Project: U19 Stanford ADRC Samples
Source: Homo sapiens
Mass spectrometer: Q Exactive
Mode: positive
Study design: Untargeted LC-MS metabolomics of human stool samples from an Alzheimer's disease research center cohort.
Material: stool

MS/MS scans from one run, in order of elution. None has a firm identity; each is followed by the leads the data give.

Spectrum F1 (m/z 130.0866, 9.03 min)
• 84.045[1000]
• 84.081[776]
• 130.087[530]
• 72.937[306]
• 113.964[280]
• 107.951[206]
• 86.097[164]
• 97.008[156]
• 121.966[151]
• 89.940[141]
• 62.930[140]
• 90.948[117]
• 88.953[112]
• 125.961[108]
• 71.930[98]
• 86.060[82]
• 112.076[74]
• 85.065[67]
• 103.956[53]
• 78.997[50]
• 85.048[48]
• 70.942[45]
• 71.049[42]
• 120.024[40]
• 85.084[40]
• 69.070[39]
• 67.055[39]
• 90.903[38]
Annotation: Ion C6H12NO2+, likely [M+H]+ of C6H11NO2; structure open. Estimated probability 0.80.
Peak assignments: 71.049 = C4H7O+ loss of C2H5NO; 84.045 = C4H6NO+ loss of C2H6O; 84.081 = C5H10N+ loss of CH2O2; 85.065 = C5H9O+ loss of CH3NO; 86.060 = C4H8NO+ loss of C2H4O; 86.097 = C5H12N+ loss of CO2; 112.076 = C6H10NO+ loss of H2O; 130.087 = C6H12NO2+ (precursor)

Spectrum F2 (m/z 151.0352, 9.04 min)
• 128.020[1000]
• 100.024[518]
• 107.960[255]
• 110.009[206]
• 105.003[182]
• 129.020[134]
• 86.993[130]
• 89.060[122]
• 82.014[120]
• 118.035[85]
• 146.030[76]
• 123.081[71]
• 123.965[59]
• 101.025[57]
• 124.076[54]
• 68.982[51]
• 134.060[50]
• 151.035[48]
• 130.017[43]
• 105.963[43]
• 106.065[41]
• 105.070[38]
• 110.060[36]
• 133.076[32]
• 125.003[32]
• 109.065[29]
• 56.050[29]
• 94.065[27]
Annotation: Probably not a sample metabolite as such: magnesium adduct ion, MgC5H7N2O2+. Estimated probability 0.79.

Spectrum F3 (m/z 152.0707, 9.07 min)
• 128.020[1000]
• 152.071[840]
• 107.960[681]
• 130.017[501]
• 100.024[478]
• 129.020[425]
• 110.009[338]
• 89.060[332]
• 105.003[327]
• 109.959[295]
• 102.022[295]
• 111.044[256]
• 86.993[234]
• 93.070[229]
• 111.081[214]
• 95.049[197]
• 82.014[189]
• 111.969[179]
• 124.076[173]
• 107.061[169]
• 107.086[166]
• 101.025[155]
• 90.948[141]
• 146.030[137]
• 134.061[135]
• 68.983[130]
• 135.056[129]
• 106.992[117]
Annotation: Ion C8H10NO2+, likely [M+H]+ of C8H9NO2; structure open. Much of the strong signal is not assigned to this ion.

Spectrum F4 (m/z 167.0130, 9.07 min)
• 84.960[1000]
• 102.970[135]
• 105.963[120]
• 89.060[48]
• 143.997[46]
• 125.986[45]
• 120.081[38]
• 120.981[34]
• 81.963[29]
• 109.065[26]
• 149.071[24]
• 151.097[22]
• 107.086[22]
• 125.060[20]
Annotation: Likely inorganic or metal-containing ion. Estimated probability 0.80.

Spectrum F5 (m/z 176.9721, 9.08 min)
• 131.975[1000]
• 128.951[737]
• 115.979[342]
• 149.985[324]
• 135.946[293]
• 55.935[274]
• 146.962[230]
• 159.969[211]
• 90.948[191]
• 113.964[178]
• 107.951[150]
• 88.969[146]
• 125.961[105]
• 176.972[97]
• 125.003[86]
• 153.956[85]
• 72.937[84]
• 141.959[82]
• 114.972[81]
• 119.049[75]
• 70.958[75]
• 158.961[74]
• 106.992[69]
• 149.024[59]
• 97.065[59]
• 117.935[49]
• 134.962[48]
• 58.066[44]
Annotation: Likely inorganic or metal-containing ion. Estimated probability 0.80.

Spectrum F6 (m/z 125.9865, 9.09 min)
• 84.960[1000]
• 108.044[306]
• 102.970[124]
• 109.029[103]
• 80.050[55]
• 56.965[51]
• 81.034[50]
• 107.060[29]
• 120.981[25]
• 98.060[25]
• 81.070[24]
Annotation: Probably not a sample metabolite as such: calcium adduct ion, CaC3H4NO2+. Estimated probability 0.65.

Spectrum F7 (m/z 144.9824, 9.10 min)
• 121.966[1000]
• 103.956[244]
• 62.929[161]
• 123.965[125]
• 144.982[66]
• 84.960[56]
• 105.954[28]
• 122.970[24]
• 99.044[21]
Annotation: Likely inorganic or metal-containing ion. Estimated probability 0.80.

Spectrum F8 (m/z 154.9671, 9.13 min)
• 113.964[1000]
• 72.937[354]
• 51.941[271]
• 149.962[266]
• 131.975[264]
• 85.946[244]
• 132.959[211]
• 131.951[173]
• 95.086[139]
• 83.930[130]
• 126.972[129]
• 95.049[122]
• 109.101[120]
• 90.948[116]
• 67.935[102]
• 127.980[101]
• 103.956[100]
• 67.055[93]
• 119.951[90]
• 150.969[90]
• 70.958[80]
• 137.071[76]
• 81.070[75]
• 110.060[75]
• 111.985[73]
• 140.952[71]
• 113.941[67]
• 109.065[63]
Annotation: Likely inorganic or metal-containing ion. Estimated probability 0.80.

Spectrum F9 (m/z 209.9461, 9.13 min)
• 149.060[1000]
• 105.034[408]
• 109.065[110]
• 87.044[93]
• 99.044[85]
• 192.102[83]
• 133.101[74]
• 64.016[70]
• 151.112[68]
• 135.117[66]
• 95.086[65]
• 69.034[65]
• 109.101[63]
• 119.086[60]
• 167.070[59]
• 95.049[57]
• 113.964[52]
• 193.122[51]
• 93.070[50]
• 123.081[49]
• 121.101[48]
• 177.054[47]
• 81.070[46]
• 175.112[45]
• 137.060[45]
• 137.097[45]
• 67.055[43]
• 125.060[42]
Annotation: No annotation.

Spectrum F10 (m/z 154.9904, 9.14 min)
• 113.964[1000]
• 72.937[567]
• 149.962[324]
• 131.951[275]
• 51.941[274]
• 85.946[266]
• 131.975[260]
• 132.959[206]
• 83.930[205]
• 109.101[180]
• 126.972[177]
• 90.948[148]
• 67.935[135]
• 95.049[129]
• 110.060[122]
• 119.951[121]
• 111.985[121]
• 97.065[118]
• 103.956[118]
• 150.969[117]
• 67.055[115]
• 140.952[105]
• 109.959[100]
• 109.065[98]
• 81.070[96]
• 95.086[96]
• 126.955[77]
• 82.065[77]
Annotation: Probably not a sample metabolite as such: iron adduct ion, FeC4H7N2O+. Estimated probability 0.96.

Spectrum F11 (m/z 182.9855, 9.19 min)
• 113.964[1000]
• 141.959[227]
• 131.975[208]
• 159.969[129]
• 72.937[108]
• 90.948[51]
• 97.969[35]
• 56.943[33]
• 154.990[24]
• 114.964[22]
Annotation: Likely inorganic or metal-containing ion. Estimated probability 0.80.

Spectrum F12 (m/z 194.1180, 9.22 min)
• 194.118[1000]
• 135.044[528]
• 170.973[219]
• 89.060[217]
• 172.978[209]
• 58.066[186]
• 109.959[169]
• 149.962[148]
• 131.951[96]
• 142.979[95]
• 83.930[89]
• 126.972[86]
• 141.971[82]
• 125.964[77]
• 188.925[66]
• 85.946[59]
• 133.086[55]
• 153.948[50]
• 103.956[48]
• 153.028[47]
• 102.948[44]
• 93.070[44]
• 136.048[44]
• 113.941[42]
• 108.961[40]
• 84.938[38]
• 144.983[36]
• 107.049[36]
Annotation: Tentative composition C11H16NO2+.

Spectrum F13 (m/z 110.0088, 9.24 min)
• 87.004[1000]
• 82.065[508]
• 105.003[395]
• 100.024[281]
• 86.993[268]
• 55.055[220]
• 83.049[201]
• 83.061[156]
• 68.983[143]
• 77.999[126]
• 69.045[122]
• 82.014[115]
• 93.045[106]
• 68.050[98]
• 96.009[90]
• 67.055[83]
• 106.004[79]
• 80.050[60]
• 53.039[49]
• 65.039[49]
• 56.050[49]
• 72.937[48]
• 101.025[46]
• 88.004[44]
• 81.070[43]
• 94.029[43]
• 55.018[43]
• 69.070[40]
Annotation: Probably not a sample metabolite as such: magnesium adduct ion, MgC3H4NO2+. Estimated probability 0.79.

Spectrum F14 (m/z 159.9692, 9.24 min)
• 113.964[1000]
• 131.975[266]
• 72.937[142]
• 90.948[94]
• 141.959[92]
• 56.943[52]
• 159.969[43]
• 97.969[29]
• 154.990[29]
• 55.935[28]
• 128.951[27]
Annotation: Likely inorganic or metal-containing ion. Estimated probability 0.80.

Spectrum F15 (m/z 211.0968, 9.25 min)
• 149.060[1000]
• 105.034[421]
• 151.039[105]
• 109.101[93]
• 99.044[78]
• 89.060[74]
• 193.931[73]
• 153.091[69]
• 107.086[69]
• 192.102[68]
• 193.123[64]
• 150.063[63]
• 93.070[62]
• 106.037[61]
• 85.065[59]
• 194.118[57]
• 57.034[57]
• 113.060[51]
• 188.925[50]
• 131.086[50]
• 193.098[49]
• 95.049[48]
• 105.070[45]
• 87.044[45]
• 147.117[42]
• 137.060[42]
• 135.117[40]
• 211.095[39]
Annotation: Tentatively 2-(2-Hydroxyethoxy)ethyl benzoate, O=C(OCCOCCO)c1ccccc1 (C11H14O4, [M+H]+). Estimated probability 0.63.
Peak assignments: 57.034 = C3H5O+; 85.065 = C5H9O+; 87.044 = C4H7O2+; 89.060 = C4H9O2+; 93.070 = C7H9+; 95.049 = C6H7O+; 99.044 = C5H7O2+; 105.034 = C7H5O+; 105.070 = C8H9+; 107.086 = C8H11+; 109.101 = C8H13+; 113.060 = C6H9O2+ loss of C5H6O2; 131.086 = C10H11+ loss of CH4O4; 137.060 = C8H9O2+ loss of C3H6O2; 149.060 = C9H9O2+ loss of C2H6O2; 151.039 = C8H7O3+ loss of C3H8O; 153.091 = C9H13O2+ loss of C2H2O2; 211.095 = C11H15O4+ (precursor)
Structure candidates for C11H14O4 [M+H]+, most likely first: 2-(2-Hydroxyethoxy)ethyl benzoate, O=C(OCCOCCO)c1ccccc1: 0.63; something else: 0.37

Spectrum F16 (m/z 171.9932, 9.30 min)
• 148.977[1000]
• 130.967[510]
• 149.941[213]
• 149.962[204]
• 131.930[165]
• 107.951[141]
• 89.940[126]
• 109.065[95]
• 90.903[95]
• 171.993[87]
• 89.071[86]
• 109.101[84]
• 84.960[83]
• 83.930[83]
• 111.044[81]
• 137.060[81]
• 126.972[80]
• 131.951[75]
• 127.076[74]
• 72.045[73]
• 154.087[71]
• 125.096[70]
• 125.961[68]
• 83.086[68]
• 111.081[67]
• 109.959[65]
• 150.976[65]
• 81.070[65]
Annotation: Probably not a sample metabolite as such: iron adduct ion, FeC4H8N2O2+. This scan alone may not settle the call. Estimated probability 0.85.

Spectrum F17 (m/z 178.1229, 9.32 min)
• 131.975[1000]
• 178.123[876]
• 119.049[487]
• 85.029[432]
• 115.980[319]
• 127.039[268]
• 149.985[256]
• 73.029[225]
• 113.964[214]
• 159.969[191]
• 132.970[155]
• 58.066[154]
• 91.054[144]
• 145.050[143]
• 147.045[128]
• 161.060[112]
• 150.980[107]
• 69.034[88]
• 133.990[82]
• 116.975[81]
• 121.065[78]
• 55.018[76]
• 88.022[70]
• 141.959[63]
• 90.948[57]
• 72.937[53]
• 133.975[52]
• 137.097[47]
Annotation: Precursor loses C3H9N to 119.049. Small ions: 121.065 C8H9O+, 91.054 C7H7+, 69.034 C4H5O+, 58.066 C3H8N+, 55.018 C3H3O+.

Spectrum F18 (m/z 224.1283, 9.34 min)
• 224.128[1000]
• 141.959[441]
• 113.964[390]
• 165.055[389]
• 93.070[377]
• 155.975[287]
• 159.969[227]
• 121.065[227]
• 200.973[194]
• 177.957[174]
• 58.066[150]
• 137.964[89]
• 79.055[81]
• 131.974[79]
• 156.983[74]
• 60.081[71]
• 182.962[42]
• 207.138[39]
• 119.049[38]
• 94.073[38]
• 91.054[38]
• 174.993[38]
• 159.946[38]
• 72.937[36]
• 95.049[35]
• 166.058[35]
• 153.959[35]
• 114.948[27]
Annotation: Tentative composition C12H18NO3+.

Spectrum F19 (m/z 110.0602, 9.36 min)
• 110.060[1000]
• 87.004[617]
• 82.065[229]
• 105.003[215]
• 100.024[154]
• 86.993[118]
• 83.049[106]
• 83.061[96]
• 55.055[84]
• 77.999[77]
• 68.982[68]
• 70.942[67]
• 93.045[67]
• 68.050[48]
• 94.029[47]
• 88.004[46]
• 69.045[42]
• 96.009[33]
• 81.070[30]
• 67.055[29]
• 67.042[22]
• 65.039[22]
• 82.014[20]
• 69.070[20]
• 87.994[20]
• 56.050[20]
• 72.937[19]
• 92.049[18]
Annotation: Ion formula C6H8NO+; adduct and structure open. This scan alone may not settle the call.
